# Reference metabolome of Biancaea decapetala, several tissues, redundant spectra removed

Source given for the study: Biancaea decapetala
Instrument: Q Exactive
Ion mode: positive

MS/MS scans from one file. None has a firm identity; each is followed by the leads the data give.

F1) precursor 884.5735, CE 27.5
349.2377 ... 100% C21H33O4+
275.2009 ... 96% C18H27O2+
81.0707 ... 86% C6H9+
269.1751 ... 73% C15H25O4+
543.3687 ... 68% C33H51O6+
67.0551 ... 65% C5H7+
93.0705 ... 61% C7H9+
79.0550 ... 56% C6H7+
91.0549 ... 52% C7H7+
105.0703 ... 46% C8H9+
69.0708 ... 44% C5H9+
107.0861 ... 43% C8H11+
95.0862 ... 38% C7H11+
119.0859 ... 38% C9H11+
227.1277 ... 36% C12H19O4+
133.1015 ... 33% C10H13+
463.3069 ... 29% C27H43O6+
145.1013 ... 26% C11H13+
Result: Ion C47H82NO14+, likely [M+NH4]+ of C47H78O14; structure open.

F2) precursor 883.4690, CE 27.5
541.3527 ... 100% C33H49O6+
703.4042 ... 81% C39H59O11+
275.2007 ... 76% C18H27O2+
81.0342 ... 71% C5H5O+
105.0703 ... 67% C8H9+
91.0548 ... 55% C7H7+
81.0706 ... 52% C6H9+
349.2371 ... 49% C21H33O4+
97.0655 ... 48% C6H9O+
93.0705 ... 43% C7H9+
267.1595 ... 41% C15H23O4+
67.0551 ... 41% C5H7+
133.1013 ... 38% C10H13+
119.0859 ... 36% C9H11+
79.0550 ... 36% C6H7+
69.0707 ... 30% C5H9+
95.0862 ... 28% C7H11+
429.2108 ... 28%
Result: Ion C45H71O17+, likely [M+H]+ of C45H70O17; structure open.

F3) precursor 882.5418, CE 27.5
523.3996 ... 100% C31H55O6+
285.1698 ... 87% C15H25O5+
313.2738 ... 86% C19H37O3+
267.1593 ... 73% C15H23O4+
81.0706 ... 52% C6H9+
147.1169 ... 45% C11H15+
95.0862 ... 24% C7H11+
105.0704 ... 23% C8H9+
123.1171 ... 23% C9H15+
67.0551 ... 18% C5H7+
165.1276 ... 18% C11H17O+
119.0858 ... 17% C9H11+
71.0864 ... 16% C5H11+
91.0548 ... 13% C7H7+
83.0863 ... 12% C6H11+
69.0707 ... 11% C5H9+
121.1014 ... 11% C9H13+
79.0550 ... 9% C6H7+
Result: Ion C43H80NO17+, likely [M+NH4]+ of C43H76O17; structure open.

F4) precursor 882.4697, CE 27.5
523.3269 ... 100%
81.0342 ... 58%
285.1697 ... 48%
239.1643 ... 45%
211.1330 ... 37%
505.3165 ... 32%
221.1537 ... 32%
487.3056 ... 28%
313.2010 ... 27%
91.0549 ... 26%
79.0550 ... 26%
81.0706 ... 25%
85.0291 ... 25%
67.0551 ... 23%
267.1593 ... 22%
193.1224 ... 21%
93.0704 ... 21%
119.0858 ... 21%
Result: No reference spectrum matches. No confident formula. Small ions: 119.0858 C9H11+, 93.0704 C7H9+, 91.0549 C7H7+, 85.0291 C4H5O2+. Often a marker: 91.0549 (benzyl or tropylium); isomers are possible.

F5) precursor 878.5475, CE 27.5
519.4050 ... 100% C32H55O5+
281.1750 ... 46% C16H25O4+
313.2739 ... 36% C19H37O3+
79.0550 ... 23% C6H7+
93.0705 ... 22% C7H9+
81.0706 ... 20% C6H9+
91.0549 ... 19% C7H7+
67.0551 ... 18% C5H7+
95.0862 ... 15% C7H11+
105.0705 ... 14% C8H9+
147.1171 ... 13% C11H15+
207.1382 ... 11% C13H19O2+
71.0864 ... 11% C5H11+
171.1171 ... 9% C13H15+
119.0860 ... 9% C9H11+
95.0497 ... 7% C6H7O+
129.0701 ... 7% C10H9+
83.0863 ... 6% C6H11+
Result: Ion C44H80NO16+, likely [M+NH4]+ of C44H76O16; structure open.

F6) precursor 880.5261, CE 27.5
521.3840 ... 100% C31H53O6+
283.1540 ... 88% C15H23O5+
313.2736 ... 83% C19H37O3+
227.1278 ... 52% C12H19O4+
163.1118 ... 50% C11H15O+
135.1169 ... 36% C10H15+
95.0861 ... 30% C7H11+
145.1012 ... 21% C11H13+
93.0704 ... 20% C7H9+
81.0706 ... 18% C6H9+
71.0863 ... 17% C5H11+
107.0860 ... 17% C8H11+
67.0551 ... 14% C5H7+
79.0549 ... 13% C6H7+
83.0862 ... 11% C6H11+
85.1018 ... 10% C6H13+
121.1015 ... 9% C9H13+
181.1223 ... 9% C11H17O2+
Result: Ion C43H78NO17+, likely [M+NH4]+ of C43H74O17; structure open.

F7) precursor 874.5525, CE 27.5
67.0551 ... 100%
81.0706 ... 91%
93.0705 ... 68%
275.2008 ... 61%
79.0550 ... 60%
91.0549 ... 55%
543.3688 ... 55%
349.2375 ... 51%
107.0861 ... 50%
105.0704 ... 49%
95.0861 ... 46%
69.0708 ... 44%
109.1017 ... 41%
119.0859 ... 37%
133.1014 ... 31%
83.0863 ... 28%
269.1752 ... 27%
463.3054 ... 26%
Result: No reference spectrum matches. No confident formula. Small ions: 133.1014 C10H13+, 119.0859 C9H11+, 109.1017 C8H13+, 107.0861 C8H11+, 105.0704 C8H9+, 95.0861 C7H11+, 93.0705 C7H9+, 91.0549 C7H7+. Often a marker: 91.0549 (benzyl or tropylium); isomers are possible.

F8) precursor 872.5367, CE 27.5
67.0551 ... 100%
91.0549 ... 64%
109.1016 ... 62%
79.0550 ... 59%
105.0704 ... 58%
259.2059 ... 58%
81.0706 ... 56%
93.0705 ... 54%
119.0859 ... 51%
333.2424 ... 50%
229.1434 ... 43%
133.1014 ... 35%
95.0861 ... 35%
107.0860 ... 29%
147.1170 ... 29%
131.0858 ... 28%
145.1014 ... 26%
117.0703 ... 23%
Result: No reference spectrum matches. No confident formula. Small ions: 147.1170 C11H15+, 145.1014 C11H13+, 133.1014 C10H13+, 131.0858 C10H11+, 119.0859 C9H11+, 117.0703 C9H9+, 109.1016 C8H13+, 107.0860 C8H11+, 105.0704 C8H9+, 95.0861 C7H11+, 93.0705 C7H9+, 91.0549 C7H7+. Often a marker: 91.0549 (benzyl or tropylium); isomers are possible.

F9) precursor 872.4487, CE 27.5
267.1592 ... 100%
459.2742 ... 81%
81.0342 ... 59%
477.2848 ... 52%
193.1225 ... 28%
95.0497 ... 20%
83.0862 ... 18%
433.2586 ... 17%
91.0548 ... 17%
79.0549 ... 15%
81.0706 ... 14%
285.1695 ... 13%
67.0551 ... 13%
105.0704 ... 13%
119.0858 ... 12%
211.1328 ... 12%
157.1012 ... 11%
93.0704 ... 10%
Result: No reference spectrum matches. No confident formula. Small ions: 157.1012 C12H13+, 119.0858 C9H11+, 105.0704 C8H9+, 95.0497 C6H7O+, 93.0704 C7H9+, 91.0548 C7H7+, 83.0862 C6H11+. Often a marker: 91.0548 (benzyl or tropylium); isomers are possible.

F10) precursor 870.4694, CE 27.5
461.2899 ... 100% C27H41O6+
267.1591 ... 46% C15H23O4+
81.0342 ... 45% C5H5O+
269.1747 ... 41% C15H25O4+
81.0706 ... 36% C6H9+
93.0704 ... 27% C7H9+
67.0551 ... 26% C5H7+
149.1326 ... 18% C11H17+
83.0862 ... 17% C6H11+
79.0549 ... 16% C6H7+
193.1225 ... 16% C12H17O2+
95.0497 ... 15% C6H7O+
107.0860 ... 14% C8H11+
91.0548 ... 13% C7H7+
121.1015 ... 11% C9H13+
95.0861 ... 9% C7H11+
69.0707 ... 9% C5H9+
131.0856 ... 9% C10H11+
Result: Ion C40H72NO19+, likely [M+NH4]+ of C40H68O19; structure open.

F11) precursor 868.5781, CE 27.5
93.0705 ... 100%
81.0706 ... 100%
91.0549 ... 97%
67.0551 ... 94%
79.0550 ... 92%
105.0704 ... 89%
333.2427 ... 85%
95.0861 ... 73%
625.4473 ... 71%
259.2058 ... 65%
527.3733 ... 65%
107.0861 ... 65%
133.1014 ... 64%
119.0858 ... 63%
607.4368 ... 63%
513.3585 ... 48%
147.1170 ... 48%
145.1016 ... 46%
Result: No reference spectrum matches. No confident formula. Small ions: 147.1170 C11H15+, 145.1016 C11H13+, 133.1014 C10H13+, 119.0858 C9H11+, 107.0861 C8H11+, 105.0704 C8H9+, 95.0861 C7H11+, 93.0705 C7H9+, 91.0549 C7H7+. Often a marker: 91.0549 (benzyl or tropylium); isomers are possible.

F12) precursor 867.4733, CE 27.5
543.3685 ... 100% C33H51O6+
81.0342 ... 40% C5H5O+
67.0551 ... 34% C5H7+
91.0548 ... 32% C7H7+
525.3578 ... 30% C33H49O5+
79.0550 ... 30% C6H7+
105.0703 ... 30% C8H9+
81.0706 ... 29% C6H9+
93.0705 ... 28% C7H9+
119.0859 ... 26% C9H11+
687.4105 ... 22% C39H59O10+
85.0291 ... 21% C4H5O2+
131.0857 ... 20% C10H11+
107.0861 ... 20% C8H11+
97.0290 ... 19% C5H5O2+
95.0861 ... 19% C7H11+
705.4210 ... 19% C39H61O11+
145.1012 ... 18% C11H13+
Result: Tentative composition C45H71O16+.

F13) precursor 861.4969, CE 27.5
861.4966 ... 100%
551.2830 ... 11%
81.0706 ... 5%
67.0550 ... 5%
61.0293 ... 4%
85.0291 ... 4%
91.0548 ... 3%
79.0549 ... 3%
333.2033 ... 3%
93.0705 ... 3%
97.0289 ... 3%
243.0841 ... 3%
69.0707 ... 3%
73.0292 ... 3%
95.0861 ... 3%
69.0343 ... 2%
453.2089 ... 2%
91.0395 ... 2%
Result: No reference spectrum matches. No confident formula. Small ions: 97.0289 C5H5O2+, 95.0861 C7H11+, 93.0705 C7H9+, 91.0548 C7H7+, 91.0395 C3H7O3+, 85.0291 C4H5O2+, 79.0549 C6H7+. Often a marker: 91.0548 (benzyl or tropylium); isomers are possible.

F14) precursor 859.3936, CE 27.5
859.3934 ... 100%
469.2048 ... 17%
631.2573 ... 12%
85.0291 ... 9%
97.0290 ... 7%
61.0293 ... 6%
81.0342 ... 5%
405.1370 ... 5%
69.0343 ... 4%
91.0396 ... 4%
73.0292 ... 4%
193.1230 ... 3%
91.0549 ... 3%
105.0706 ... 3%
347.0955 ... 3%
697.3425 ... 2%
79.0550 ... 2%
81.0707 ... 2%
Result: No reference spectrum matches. No confident formula. Mass differences fit C6H10O5 to 697.3425. Small ions: 105.0706 C8H9+, 97.0290 C5H5O2+, 91.0549 C7H7+, 91.0396 C3H7O3+. Often a marker: 91.0549 (benzyl or tropylium); isomers are possible.

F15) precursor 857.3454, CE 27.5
373.1397 ... 100% C19H21N2O6+
313.1184 ... 32% C17H17N2O4+
267.1131 ... 10% C16H15N2O2+
341.1135 ... 9% C18H17N2O5+
239.1182 ... 7% C15H15N2O+
295.1078 ... 5% C17H15N2O3+
253.0976 ... 4% C15H13N2O2+
211.0868 ... 3%
225.1024 ... 3%
Result: Tentative composition C41H53N4O16+.

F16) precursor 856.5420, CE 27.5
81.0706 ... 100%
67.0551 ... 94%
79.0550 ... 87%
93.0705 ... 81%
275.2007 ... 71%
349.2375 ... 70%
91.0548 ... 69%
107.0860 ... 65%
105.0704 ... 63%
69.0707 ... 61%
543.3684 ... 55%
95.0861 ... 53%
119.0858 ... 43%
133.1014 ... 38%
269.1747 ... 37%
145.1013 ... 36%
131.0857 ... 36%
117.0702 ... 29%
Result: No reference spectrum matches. No confident formula. Small ions: 145.1013 C11H13+, 133.1014 C10H13+, 131.0857 C10H11+, 119.0858 C9H11+, 117.0702 C9H9+, 107.0860 C8H11+, 105.0704 C8H9+, 95.0861 C7H11+, 93.0705 C7H9+, 91.0548 C7H7+. Often a marker: 91.0548 (benzyl or tropylium); isomers are possible.

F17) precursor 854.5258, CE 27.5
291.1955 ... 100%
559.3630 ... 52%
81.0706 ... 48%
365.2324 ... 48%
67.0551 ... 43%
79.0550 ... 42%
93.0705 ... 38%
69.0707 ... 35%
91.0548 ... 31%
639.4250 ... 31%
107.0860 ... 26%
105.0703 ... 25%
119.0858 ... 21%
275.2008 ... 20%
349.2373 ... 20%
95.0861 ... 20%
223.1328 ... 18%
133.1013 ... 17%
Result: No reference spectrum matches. No confident formula. Small ions: 133.1013 C10H13+, 119.0858 C9H11+, 107.0860 C8H11+, 105.0703 C8H9+, 95.0861 C7H11+, 93.0705 C7H9+, 91.0548 C7H7+. Often a marker: 91.0548 (benzyl or tropylium); isomers are possible.

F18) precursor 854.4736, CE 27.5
463.3057 ... 100% C27H43O6+
81.0706 ... 64% C6H9+
67.0551 ... 45% C5H7+
93.0705 ... 30% C7H9+
437.2901 ... 23% C25H41O6+
495.3297 ... 23%
79.0549 ... 20% C6H7+
269.1750 ... 20% C15H25O4+
149.1326 ... 19% C11H17+
107.0860 ... 18% C8H11+
91.0548 ... 16% C7H7+
71.0500 ... 12% C4H7O+
95.0861 ... 12% C7H11+
109.1016 ... 11% C8H13+
69.0707 ... 10% C5H9+
423.2744 ... 10% C24H39O6+
133.1014 ... 10% C10H13+
229.1435 ... 9% C12H21O4+
Result: Ion C40H72NO18+, likely [M+NH4]+ of C40H68O18; structure open.

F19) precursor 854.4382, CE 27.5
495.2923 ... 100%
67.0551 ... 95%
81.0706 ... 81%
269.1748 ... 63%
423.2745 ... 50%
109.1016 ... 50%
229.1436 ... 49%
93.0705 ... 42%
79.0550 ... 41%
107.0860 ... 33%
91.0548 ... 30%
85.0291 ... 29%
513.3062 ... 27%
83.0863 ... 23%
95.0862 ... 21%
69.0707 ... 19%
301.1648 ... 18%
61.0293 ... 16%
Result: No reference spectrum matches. No confident formula. Small ions: 109.1016 C8H13+, 107.0860 C8H11+, 95.0862 C7H11+, 93.0705 C7H9+, 91.0548 C7H7+. Often a marker: 91.0548 (benzyl or tropylium); isomers are possible.

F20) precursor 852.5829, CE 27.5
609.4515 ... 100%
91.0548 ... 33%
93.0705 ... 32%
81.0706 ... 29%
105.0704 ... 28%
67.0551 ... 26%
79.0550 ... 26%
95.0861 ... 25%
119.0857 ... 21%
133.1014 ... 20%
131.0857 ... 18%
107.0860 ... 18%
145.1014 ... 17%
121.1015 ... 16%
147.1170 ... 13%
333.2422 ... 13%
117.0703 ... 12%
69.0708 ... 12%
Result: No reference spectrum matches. No confident formula. Small ions: 147.1170 C11H15+, 145.1014 C11H13+, 133.1014 C10H13+, 131.0857 C10H11+, 121.1015 C9H13+, 119.0857 C9H11+, 117.0703 C9H9+, 107.0860 C8H11+, 105.0704 C8H9+, 95.0861 C7H11+, 93.0705 C7H9+, 91.0548 C7H7+. Often a marker: 91.0548 (benzyl or tropylium); isomers are possible.

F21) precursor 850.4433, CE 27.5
473.2903 ... 100% C28H41O6+
491.3009 ... 65% C28H43O7+
81.0343 ... 46% C5H5O+
79.0550 ... 43% C6H7+
91.0549 ... 41% C7H7+
93.0705 ... 39% C7H9+
281.1751 ... 36% C16H25O4+
81.0706 ... 32% C6H9+
67.0551 ... 31% C5H7+
105.0704 ... 31% C8H9+
267.1595 ... 30% C15H23O4+
147.1170 ... 26% C11H15+
95.0497 ... 24% C6H7O+
211.1330 ... 23% C12H19O3+
119.0859 ... 22% C9H11+
193.1225 ... 21% C12H17O2+
285.1699 ... 21% C15H25O5+
85.0292 ... 17% C4H5O2+
Result: Ion C40H68NO18+, likely [M+NH4]+ of C40H64O18; structure open.

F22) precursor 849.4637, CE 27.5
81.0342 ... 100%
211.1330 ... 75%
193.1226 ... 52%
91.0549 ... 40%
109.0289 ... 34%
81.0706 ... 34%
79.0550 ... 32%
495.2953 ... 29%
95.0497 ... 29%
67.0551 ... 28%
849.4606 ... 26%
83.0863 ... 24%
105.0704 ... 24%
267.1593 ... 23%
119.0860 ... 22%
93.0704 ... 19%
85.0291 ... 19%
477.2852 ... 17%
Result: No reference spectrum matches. No confident formula. Small ions: 119.0860 C9H11+, 109.0289 C6H5O2+, 105.0704 C8H9+, 95.0497 C6H7O+, 93.0704 C7H9+, 91.0549 C7H7+, 85.0291 C4H5O2+. Often a marker: 91.0549 (benzyl or tropylium); isomers are possible.

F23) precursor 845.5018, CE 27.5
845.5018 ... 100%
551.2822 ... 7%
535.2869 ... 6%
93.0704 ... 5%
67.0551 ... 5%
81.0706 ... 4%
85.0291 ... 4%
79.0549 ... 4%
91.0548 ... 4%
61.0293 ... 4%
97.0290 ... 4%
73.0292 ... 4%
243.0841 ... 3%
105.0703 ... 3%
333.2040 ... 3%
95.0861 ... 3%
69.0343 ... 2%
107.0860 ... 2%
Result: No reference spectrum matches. No confident formula. Small ions: 107.0860 C8H11+, 105.0703 C8H9+, 97.0290 C5H5O2+, 95.0861 C7H11+, 93.0704 C7H9+, 91.0548 C7H7+. Often a marker: 91.0548 (benzyl or tropylium); isomers are possible.

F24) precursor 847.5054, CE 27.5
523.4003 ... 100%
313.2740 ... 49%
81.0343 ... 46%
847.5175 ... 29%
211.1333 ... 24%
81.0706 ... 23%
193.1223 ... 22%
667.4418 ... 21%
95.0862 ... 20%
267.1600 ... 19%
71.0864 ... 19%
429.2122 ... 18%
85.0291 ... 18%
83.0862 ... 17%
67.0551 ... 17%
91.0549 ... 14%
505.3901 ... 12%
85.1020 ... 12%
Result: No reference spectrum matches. No confident formula. Mass differences fit C6H12O6 to 667.4418, C12H20O10 to 523.4003. Small ions: 95.0862 C7H11+.

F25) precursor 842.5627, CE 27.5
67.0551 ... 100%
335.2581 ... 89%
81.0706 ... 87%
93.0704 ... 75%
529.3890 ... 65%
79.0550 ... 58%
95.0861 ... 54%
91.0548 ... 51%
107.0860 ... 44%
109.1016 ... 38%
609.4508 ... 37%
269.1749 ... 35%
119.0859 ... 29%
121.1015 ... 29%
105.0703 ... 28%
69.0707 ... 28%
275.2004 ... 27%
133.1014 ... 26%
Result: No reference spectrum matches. No confident formula. Small ions: 133.1014 C10H13+, 121.1015 C9H13+, 119.0859 C9H11+, 109.1016 C8H13+, 107.0860 C8H11+, 105.0703 C8H9+, 95.0861 C7H11+, 93.0704 C7H9+, 91.0548 C7H7+. Often a marker: 91.0548 (benzyl or tropylium); isomers are possible.
